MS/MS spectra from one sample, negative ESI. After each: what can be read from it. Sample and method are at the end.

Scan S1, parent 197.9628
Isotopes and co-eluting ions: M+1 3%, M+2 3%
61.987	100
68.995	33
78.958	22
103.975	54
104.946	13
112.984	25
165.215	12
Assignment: Likely salt cluster ion: C2NO5F3Na-. RT 211 s. Energy setting: 57.

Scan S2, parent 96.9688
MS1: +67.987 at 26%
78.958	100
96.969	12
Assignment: Best ion formula, uncertain: CH2ClO3-. A better scan would help confirm this. RT 212 s. Energy setting: 57.
Peak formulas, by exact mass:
- m/z 96.969 CH2ClO3- precursor
- m/z 78.958 CClO2- (H2O lost)

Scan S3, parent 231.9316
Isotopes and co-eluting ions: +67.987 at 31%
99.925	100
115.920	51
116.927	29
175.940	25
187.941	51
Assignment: Reads as inorganic or metal-containing ion. RT 212 s. Energy setting: 57.

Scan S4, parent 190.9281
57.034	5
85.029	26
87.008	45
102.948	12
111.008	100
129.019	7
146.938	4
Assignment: Reads as inorganic or metal-containing ion. A better scan would help confirm this. The spectrum may be mixed. RT 213 s. Energy setting: 57.

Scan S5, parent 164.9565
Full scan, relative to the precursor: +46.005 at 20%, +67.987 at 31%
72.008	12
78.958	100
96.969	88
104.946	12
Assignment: Best ion formula, uncertain: C2H3ClNaO5-. Another ion of the same compound would help confirm this. RT 213 s. Energy setting: 57.
Peak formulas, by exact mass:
- m/z 96.969 CH2ClO3- (CHNaO2 lost)
- m/z 78.958 CClO2- (CH3NaO3 lost)

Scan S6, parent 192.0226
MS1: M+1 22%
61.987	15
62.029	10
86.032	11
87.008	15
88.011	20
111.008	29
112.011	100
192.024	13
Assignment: The ion is C6H7O7-. What was isolated is the M+1 isotope of that ion. RT 213 s. Energy setting: 57.

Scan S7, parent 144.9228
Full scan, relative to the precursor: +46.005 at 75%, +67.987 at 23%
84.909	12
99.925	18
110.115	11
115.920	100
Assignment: Reads as inorganic or metal-containing ion. RT 213 s. Energy setting: 57.

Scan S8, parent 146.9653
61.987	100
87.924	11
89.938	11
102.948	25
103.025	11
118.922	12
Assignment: Reads as inorganic or metal-containing ion. A better scan would help confirm this. The spectrum may be mixed. RT 213 s. Energy setting: 57.

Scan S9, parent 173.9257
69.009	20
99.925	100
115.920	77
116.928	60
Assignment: Reads as metal adduct ion. RT 214 s. Energy setting: 57.

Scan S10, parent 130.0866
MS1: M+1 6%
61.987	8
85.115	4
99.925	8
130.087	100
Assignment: Best ion formula, uncertain: C6H12NO2-. RT 214 s. Energy setting: 57.

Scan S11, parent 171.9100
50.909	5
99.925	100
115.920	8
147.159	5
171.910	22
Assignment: Reads as inorganic or metal-containing ion. RT 214 s. Energy setting: 57.

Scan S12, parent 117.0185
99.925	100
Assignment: The ion is C4H5O4-. The spectrum may be mixed. RT 214 s. Energy setting: 57.

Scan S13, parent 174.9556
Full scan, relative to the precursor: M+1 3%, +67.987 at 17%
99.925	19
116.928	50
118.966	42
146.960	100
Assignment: Reads as inorganic or metal-containing ion. RT 215 s. Energy setting: 57.

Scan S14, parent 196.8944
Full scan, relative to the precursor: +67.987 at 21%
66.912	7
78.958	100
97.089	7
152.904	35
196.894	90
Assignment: Reads as inorganic or metal-containing ion. RT 215 s. Energy setting: 57.

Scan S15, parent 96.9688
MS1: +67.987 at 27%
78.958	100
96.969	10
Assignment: Best ion formula, uncertain: CH2ClO3-. A better scan would help confirm this. RT 216 s. Energy setting: 57.
Peak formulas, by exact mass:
- m/z 96.969 CH2ClO3- precursor
- m/z 78.958 CClO2- (H2O lost)

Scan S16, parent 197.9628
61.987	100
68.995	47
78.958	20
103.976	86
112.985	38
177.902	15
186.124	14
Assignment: Likely salt cluster ion: C2NO5F3Na-. RT 216 s. Energy setting: 57.

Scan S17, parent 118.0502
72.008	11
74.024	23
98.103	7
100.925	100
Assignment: The ion is C4H8NO3-. The spectrum may be mixed. RT 216 s. Energy setting: 57.

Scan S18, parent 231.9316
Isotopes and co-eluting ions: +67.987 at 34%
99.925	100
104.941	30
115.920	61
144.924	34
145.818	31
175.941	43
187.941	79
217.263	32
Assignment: Reads as inorganic or metal-containing ion. RT 217 s. Energy setting: 57.

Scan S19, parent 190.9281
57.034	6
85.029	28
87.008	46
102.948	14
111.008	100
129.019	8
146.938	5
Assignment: Reads as inorganic or metal-containing ion. A better scan would help confirm this. The spectrum may be mixed. RT 217 s. Energy setting: 57.

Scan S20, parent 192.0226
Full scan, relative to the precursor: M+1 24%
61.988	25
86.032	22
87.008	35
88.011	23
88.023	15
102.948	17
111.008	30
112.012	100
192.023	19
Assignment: The ion is C6H7O7-. What was isolated is the M+1 isotope of that ion. RT 217 s. Energy setting: 57.

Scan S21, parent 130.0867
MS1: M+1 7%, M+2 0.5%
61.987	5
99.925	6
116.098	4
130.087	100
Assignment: Best ion formula, uncertain: C6H12NO2-. RT 218 s. Energy setting: 57.

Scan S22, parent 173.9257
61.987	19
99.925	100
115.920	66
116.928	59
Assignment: Reads as metal adduct ion. RT 218 s. Energy setting: 57.

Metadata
Acquired on: Thermo Q Exactive HF hybrid Orbitrap
Preparation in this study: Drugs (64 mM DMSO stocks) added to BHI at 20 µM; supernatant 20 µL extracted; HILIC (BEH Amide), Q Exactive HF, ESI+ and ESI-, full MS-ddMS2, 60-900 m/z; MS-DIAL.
Run type: medium control
Treatment: vehicle (DMSO)
Medium: Brain Heart Infusion
Material: bacterial growth medium
Dose: 20 µM
Dataset: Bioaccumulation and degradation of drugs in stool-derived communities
